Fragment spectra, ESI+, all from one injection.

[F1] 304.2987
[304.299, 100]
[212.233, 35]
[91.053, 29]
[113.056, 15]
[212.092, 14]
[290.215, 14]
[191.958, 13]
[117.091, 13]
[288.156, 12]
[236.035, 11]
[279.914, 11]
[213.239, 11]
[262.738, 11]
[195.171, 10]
Ion formula probably C21H38N+. RT = 352 s

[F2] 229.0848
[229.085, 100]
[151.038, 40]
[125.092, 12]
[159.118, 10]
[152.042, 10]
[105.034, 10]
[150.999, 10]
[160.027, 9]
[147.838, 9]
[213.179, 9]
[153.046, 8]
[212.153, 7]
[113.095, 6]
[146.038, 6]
Likely formula C14H12O3 ([M+H]+, ion C14H13O3+). RT = 336 s

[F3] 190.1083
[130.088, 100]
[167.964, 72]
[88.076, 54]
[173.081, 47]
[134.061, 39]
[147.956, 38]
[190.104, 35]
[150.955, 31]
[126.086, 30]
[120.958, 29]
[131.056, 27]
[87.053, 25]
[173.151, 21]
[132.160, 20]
Ion formula probably C8H16NO4+. This scan alone may not settle the call. Much of the strong signal is not assigned to this ion. RT = 352 s

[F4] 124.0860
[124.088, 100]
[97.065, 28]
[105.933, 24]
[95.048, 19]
Likely formula C6H9N3 ([M+H]+, ion C6H10N3+). This scan alone may not settle the call. RT = 352 s.
Structure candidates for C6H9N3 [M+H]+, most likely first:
  benzene-1,3,5-triamine, Nc1cc(N)cc(N)c1 (23%)
  benzene-1,2,4-triamine, Nc1ccc(N)c(N)c1 (16%)
  1,2,3,4-tetrahydrocyclopenta[c]pyrazol-4-amine, NC1C=CC2=C1CNN2 (4%)
  other (57%)

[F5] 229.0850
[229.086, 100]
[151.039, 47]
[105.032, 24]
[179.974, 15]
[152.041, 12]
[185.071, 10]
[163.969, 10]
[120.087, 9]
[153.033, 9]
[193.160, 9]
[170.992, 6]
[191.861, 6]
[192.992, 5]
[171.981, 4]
Tentatively oxybenzone, COc1ccc(C(=O)c2ccccc2)c(O)c1 or a related isomer (C14H12O3, [M+H]+). RT = 334 s

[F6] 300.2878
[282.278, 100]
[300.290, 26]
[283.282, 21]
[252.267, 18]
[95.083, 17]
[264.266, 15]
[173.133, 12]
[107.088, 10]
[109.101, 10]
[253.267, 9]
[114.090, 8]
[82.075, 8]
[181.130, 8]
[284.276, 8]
Likely formula C18H37NO2 ([M+H]+, ion C18H38NO2+). RT = 334 s.
Peak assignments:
  109.101: C8H13+
  114.090: C6H12NO+
  252.267: C17H34N+ (loss of CH4O2)
  264.266: C18H34N+ (loss of 2 H2O)
  282.278: C18H36NO+ (loss of H2O)
  300.290: C18H38NO2+ (precursor)

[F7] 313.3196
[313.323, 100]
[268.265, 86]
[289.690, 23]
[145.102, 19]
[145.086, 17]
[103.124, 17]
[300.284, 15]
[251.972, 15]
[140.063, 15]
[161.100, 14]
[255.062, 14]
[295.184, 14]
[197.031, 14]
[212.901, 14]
Ion formula probably C19H41N2O+. This scan alone may not settle the call. RT = 329 s

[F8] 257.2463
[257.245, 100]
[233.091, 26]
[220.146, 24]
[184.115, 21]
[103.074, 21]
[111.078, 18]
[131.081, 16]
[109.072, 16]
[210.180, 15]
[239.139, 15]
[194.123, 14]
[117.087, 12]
Ion formula probably C16H33O2+. This scan alone may not settle the call. Much of the strong signal is not assigned to this ion. RT = 340 s

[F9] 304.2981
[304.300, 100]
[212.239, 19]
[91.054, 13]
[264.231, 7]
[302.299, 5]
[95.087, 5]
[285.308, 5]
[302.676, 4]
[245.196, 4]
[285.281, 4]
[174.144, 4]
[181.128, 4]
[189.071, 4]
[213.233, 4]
Tentatively Benzododecinium, CCCCCCCCCCCC[N+](C)(C)Cc1ccccc1 or a related isomer (C21H38N, [M]+). RT = 349 s

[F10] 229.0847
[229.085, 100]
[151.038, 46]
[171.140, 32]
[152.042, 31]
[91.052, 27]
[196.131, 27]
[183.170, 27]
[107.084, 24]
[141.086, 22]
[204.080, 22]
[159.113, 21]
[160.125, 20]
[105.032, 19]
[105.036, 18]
Composition C14H13O3+; not identified further. This scan alone may not settle the call. RT = 337 s

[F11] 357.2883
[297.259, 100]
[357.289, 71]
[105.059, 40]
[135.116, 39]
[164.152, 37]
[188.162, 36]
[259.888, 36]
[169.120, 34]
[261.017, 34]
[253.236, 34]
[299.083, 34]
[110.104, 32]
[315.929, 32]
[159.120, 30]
No confident formula. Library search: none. RT = 333 s

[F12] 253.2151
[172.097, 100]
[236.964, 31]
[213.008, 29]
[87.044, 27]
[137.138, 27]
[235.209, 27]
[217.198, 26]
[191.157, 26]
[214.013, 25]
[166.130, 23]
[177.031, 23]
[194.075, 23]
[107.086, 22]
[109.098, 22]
Composition C16H29O2+; not identified further. This scan alone may not settle the call. Much of the strong signal is not assigned to this ion. RT = 349 s

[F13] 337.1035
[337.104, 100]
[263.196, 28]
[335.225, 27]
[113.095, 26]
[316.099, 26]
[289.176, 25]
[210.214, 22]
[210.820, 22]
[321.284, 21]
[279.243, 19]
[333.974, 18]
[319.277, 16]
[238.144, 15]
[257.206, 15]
Ion formula probably C18H18NaO5+. Another ion of the same compound would help confirm this. RT = 338 s

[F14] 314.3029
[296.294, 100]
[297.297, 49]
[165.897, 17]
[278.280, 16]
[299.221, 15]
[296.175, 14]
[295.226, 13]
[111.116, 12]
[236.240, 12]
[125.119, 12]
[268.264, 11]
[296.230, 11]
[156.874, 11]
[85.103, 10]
Ion formula probably C19H40NO2+. RT = 353 s

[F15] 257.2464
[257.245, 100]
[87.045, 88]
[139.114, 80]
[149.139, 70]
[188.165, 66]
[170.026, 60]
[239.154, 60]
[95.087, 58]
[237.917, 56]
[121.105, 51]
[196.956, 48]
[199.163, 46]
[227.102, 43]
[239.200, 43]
Ion formula probably C16H33O2+. This scan alone may not settle the call. Much of the strong signal is not assigned to this ion. RT = 337 s

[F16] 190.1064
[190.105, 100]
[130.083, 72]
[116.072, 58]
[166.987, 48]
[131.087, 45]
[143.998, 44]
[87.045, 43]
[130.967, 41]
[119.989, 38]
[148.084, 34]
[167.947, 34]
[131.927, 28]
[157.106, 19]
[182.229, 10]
Ion formula probably C8H16NO4+. This scan alone may not settle the call. Much of the strong signal is not assigned to this ion. RT = 346 s

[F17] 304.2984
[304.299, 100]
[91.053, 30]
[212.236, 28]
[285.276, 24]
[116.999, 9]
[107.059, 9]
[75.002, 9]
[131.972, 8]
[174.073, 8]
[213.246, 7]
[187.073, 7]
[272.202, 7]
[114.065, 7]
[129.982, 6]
Tentatively Benzododecinium, CCCCCCCCCCCC[N+](C)(C)Cc1ccccc1 or a related isomer (C21H38N, [M]+). RT = 351 s

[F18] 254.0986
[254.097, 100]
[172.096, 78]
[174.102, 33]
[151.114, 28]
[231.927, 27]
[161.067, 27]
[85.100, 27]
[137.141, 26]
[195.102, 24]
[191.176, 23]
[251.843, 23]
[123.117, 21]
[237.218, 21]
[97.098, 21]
No confident formula. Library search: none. RT = 350 s

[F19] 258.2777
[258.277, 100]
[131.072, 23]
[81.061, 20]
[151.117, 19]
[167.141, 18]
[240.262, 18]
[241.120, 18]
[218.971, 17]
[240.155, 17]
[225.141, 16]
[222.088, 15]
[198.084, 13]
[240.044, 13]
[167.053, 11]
Ion formula probably C16H36NO+. This scan alone may not settle the call. RT = 348 s

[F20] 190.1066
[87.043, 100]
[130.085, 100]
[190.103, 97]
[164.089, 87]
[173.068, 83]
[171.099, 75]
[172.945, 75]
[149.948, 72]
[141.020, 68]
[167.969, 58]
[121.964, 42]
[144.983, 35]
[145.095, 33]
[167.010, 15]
Mass differences fit C2H4O2 to 130.085. Small ions: 87.043 C4H7O2+. No confident formula. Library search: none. RT = 354 s

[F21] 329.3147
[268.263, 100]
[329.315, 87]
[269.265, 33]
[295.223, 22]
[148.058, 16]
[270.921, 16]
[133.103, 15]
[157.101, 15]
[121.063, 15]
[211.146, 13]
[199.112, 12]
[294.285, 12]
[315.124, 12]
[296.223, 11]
Ion formula probably C19H41N2O2+. This scan alone may not settle the call. RT = 326 s

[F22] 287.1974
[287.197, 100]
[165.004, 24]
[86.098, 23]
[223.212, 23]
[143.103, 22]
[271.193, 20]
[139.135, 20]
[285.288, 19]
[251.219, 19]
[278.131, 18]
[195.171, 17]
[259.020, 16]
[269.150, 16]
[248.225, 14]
Mass differences fit HCl to 251.219. Small ions: 86.098 C5H12N+. No confident formula. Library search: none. RT = 353 s

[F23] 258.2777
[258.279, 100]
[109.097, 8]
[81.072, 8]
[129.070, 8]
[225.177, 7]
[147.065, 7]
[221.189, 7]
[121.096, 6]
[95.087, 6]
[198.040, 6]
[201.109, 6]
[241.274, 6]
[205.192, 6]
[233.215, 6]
Ion formula probably C16H36NO+. This scan alone may not settle the call. RT = 347 s

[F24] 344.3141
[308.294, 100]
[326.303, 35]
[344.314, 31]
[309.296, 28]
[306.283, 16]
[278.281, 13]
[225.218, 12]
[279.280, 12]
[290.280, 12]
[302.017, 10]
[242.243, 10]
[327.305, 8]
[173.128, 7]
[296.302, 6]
Composition C20H42NO3+; not identified further. This scan alone may not settle the call. RT = 328 s.
Peak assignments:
  308.294: C20H38NO+ (loss of 2 H2O)
  326.303: C20H40NO2+ (loss of H2O)
  344.314: C20H42NO3+ (precursor)

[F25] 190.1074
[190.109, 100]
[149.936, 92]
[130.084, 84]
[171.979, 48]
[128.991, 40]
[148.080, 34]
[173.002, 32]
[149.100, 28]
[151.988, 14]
Ion formula probably C8H16NO4+. This scan alone may not settle the call. Much of the strong signal is not assigned to this ion. RT = 328 s

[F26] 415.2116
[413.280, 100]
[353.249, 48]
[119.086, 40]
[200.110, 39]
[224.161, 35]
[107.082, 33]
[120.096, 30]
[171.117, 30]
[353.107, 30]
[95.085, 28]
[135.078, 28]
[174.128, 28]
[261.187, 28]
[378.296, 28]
Ion formula probably C24H31O6+. This scan alone may not settle the call. Much of the strong signal is not assigned to this ion. RT = 327 s

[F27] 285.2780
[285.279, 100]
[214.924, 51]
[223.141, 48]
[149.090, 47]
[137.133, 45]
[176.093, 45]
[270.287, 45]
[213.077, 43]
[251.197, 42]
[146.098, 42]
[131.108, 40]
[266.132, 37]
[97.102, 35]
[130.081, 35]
Ion formula probably C18H37O2+. This scan alone may not settle the call. Much of the strong signal is not assigned to this ion. RT = 332 s

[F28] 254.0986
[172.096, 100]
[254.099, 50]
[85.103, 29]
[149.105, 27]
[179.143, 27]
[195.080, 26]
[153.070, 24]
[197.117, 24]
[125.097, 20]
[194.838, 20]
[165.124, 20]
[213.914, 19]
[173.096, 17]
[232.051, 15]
Composition C10H17NNaO5+; not identified further. Another ion of the same compound would help confirm this. RT = 337 s

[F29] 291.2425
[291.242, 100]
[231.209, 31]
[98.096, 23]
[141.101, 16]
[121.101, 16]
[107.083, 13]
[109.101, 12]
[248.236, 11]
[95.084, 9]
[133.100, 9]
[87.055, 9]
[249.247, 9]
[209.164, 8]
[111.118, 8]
Mass differences fit HNCO to 248.236. Ranked ion formulas (unconfirmed): C18H31N2O+ (score 0.78, explains 62%). If right, neutral C18H30N2O, [M+H]+. Under C18H31N2O+: assigned ions: 248.236 C17H30N+, 231.209 C17H27+, 209.164 C12H21N2O+, 141.101 C7H13N2O+, 133.100 C10H13+, 121.101 C9H13+, 109.101 C8H13+, 98.096 C6H12N+, 87.055 C3H7N2O+. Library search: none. RT = 354 s

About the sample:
Organism or sample type: Homo sapiens
Acquired on: maXis
Study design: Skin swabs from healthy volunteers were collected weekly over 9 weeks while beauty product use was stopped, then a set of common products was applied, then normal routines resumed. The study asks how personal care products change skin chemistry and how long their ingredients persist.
Sample: time: week 0; method: C18 positive ESI, maXis Q-TOF; treatment: personal products before study; clinical group: healthy; material: skin swab, Arm
Data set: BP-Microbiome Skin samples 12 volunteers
